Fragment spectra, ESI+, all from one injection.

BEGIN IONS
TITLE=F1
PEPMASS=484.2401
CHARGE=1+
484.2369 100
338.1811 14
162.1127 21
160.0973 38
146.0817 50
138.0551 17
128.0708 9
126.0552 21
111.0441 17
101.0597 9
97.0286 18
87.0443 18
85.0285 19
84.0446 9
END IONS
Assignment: Small ions: 162.1127 C7H16NO3+, 160.0973 C7H14NO3+, 146.0817 C6H12NO3+, 138.0551 C7H8NO2+, 128.0708 C6H10NO2+, 126.0552 C6H8NO2+, 111.0441 C6H7O2+, 101.0597 C5H9O2+, 97.0286 C5H5O2+, 87.0443 C4H7O2+, 85.0285 C4H5O2+, 84.0446 C4H6NO+. RT = 40 s

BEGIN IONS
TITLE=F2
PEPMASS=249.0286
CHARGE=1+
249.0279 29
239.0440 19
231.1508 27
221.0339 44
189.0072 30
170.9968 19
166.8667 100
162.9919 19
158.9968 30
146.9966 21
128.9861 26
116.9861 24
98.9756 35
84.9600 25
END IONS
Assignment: Probably not a sample metabolite as such: calcium adduct ion, CaC7H13O7+. Confidence 0.73. RT = 45 s

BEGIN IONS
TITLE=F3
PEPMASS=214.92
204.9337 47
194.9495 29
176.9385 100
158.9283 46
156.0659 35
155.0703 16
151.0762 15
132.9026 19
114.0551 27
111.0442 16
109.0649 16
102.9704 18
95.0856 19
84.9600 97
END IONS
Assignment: Reads as inorganic or metal-containing ion. A better scan would help confirm this. Confidence 0.78. RT = 46 s

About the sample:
Source given for the study: environmental samples
Instrument: Q Exactive
Study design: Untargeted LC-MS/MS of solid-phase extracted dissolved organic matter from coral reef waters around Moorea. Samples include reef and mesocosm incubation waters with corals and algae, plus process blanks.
Extract: solid-phase extraction (PPL)
Material: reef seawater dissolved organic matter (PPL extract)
Setting: coral reef, Moorea
Data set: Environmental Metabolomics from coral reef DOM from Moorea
